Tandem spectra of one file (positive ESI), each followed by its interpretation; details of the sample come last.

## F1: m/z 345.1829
268.097;100% [C16H14NO3+ (loss of C3H11NO)] | 286.107;44% [C16H16NO4+ (loss of C3H9N)] | 298.107;31% | 269.100;19% | 300.122;14% [C17H18NO4+ (loss of C2H7N)] | 316.118;13% |
287.110;9% | 299.110;8%
Result: Best ion formula, uncertain: C19H25N2O4+. Observed at 4.3 min.
Candidates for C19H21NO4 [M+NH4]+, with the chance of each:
  CC(C)OC(=O)c1cc2cc3c4c(c2oc1=O)CCCN4CCC3 0.43
  not listed 0.57

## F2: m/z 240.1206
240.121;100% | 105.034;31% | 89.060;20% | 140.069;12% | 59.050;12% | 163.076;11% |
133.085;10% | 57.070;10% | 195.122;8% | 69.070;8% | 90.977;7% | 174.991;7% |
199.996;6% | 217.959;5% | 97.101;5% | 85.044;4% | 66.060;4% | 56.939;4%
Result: By mass alone: 97.101 C7H13+, 89.060 C4H9O2+, 69.070 C5H9+, 59.050 C3H7O+, 57.070 C4H9+. Possible markers: 89.060 (polyethylene glycol unit). Observed at 4.3 min.

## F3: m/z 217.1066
217.106;100% [precursor] | 173.081;75% [C8H13O4+ (loss of C2H4O)] | 155.070;71% [C8H11O3+ (loss of C2H6O2)] | 111.044;47% [C6H7O2+] | 106.014;34% | 129.055;19% [C6H9O3+ (loss of C4H8O2)] |
83.049;14% [C5H7O+] | 101.060;12% [C5H9O2+] | 89.060;11% [C4H9O2+] | 80.948;6% | 156.073;5% | 199.096;5% [C10H15O4+ (loss of H2O)] |
85.065;5% [C5H9O+] | 149.013;5% | 129.070;4% | 174.084;4% | 69.070;4% [C5H9+] | 57.070;4% [C4H9+]
Result: Tentatively Lactone G (AA-DEG), O=C1CCCCC(=O)OCCOCCO1 or a related isomer (C10H16O5, [M+H]+). Observed at 4.3 min.
Candidates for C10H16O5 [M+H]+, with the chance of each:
  Lactone G (AA-DEG), O=C1CCCCC(=O)OCCOCCO1 0.48
  not listed 0.52

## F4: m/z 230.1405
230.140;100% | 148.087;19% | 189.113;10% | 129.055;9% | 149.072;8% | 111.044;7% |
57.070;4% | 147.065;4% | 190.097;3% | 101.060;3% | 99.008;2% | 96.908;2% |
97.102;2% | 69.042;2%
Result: Best ion formula, uncertain: C12H16N5+. Observed at 4.3 min.

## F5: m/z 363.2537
57.070;100% [C4H9+] | 149.023;79% [C8H5O3+] | 90.977;32% | 322.105;20% | 158.965;8% | 232.928;5% |
314.281;4% | 251.047;4% | 167.033;4% [C8H7O4+]
Result: Best ion formula, uncertain: C22H35O4+. A better scan would help confirm this. Observed at 4.4 min.
Candidates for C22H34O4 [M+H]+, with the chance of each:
  Diisoheptyl phthalate, CC(C)CCCCOC(=O)c1ccccc1C(=O)OCCCCC(C)C 0.15
  Diheptyl phthalate, CCCCCCCOC(=O)c1ccccc1C(=O)OCCCCCCC 0.11
  not listed 0.74

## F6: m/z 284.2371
284.237;100% [precursor] | 117.070;33% [C9H9+] | 143.086;28% [C11H11+] | 157.101;11% [C12H13+] | 197.132;10% [C15H17+ (loss of C5H13N)] | 129.070;7% [C10H9+] |
109.101;6% [C8H13+] | 171.117;6% [C13H15+] | 266.117;6% | 95.085;6% [C7H11+] | 123.117;4% [C9H15+] | 58.066;4% [C3H8N+] |
197.012;3% | 69.070;3% [C5H9+] | 144.089;3% | 185.132;3% [C14H17+ (loss of C6H13N)] | 81.070;3% [C6H9+] | 118.073;3%
Result: Likely formula C20H29N ([M+H]+, ion C20H30N+). Observed at 4.4 min.
Candidates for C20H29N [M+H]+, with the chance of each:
  CN(C)CCC=C1c2ccccc2CCC2CCCCC12 0.28
  not listed 0.72

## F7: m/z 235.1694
235.169;100% [precursor] | 179.107;25% [C11H15O2+ (loss of C4H8)] | 57.070;15% [C4H9+] | 165.092;14% [C10H13O2+ (loss of C5H10)] | 217.106;13% | 170.958;12% |
152.947;12% | 135.080;11% [C9H11O+] | 217.195;6% | 155.071;5% | 173.082;5% | 71.050;4% [C4H7O+] |
126.055;4% | 149.060;4% [C9H9O2+ (loss of C6H14)] | 85.065;4% [C5H9O+] | 175.111;4% [C12H15O+ (loss of C3H8O)] | 210.951;3% | 113.060;3% [C6H9O2+]
Result: Likely 3,5-Ditert-butyl-4-hydroxybenzaldehyde, CC(C)(C)c1cc(C=O)cc(C(C)(C)C)c1O (C15H22O2, [M+H]+). Observed at 4.4 min.
Candidates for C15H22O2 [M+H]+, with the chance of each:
  3,5-Ditert-butyl-4-hydroxybenzaldehyde, CC(C)(C)c1cc(C=O)cc(C(C)(C)C)c1O 0.74
  3,5-Di-tert-butylsalicylaldehyde, CC(C)(C)c1cc(C=O)c(O)c(C(C)(C)C)c1 0.10
  not listed 0.16

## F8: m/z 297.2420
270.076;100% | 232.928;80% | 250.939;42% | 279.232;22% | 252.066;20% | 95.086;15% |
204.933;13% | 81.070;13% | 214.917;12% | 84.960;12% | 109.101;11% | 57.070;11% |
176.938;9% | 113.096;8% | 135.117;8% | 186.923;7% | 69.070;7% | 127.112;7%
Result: Composition C18H33O3+; not identified further. Much of the strong signal is not assigned to this ion. Observed at 4.4 min.

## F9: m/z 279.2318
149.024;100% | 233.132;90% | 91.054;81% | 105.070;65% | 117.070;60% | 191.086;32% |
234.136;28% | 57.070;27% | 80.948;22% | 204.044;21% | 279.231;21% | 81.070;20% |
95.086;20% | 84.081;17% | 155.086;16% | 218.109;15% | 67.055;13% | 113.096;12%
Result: By mass alone: 105.070 C8H9+, 95.086 C7H11+, 91.054 C7H7+, 81.070 C6H9+, 67.055 C5H7+, 57.070 C4H9+. Possible markers: 91.054 (benzyl or tropylium). Observed at 4.4 min.

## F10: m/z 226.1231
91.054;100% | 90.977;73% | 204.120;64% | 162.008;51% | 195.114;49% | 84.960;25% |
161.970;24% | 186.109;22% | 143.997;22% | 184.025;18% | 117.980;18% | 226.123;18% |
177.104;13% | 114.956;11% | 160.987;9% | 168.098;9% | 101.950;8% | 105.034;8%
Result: Composition C15H16NO+; not identified further. Much of the strong signal is not assigned to this ion. Observed at 4.4 min.

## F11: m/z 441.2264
441.227;100% [precursor] | 59.050;7% [C3H7O+] | 90.977;5%
Result: Tentatively CC(C)OCC(O)COc1ccc(C(C)(C)c2ccc(OCC(O)CO)cc2)cc1 or a related isomer (C24H34O6, [M+Na]+). Another ion of the same compound would help confirm this. Observed at 4.4 min.

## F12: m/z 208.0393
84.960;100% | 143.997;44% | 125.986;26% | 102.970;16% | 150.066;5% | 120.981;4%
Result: Likely calcium adduct ion: CaC7H10N3O2+. Observed at 4.4 min.

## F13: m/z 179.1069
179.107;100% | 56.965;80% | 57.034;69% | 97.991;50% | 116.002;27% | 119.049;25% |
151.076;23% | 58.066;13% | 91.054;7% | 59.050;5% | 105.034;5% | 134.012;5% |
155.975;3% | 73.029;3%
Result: Composition C11H15O2+; not identified further. Possibly formed in the source. Observed at 4.4 min.

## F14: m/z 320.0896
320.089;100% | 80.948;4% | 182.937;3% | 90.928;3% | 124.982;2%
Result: Best ion formula, uncertain: C17H15NNaO4+. Another ion of the same compound would help confirm this. Observed at 4.4 min.

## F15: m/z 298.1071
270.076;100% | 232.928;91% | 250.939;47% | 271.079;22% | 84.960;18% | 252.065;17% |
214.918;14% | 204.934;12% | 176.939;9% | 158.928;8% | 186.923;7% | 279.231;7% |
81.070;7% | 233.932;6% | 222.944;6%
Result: Likely formula C17H15NO4 ([M+H]+, ion C17H16NO4+). Much of the strong signal is not assigned to this ion. Observed at 4.4 min.

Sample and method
Mass spectrometer: Q Exactive
Study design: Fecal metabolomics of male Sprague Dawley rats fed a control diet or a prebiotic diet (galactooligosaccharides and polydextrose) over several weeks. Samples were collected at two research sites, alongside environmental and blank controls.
Sample metadata: run type: standard; material: sulfa drug standard mix (sulfamethazine, sulfamethizole, sulfachloropyridazine, amitriptyline, coumarin 314)
Study: ONR RatStudy
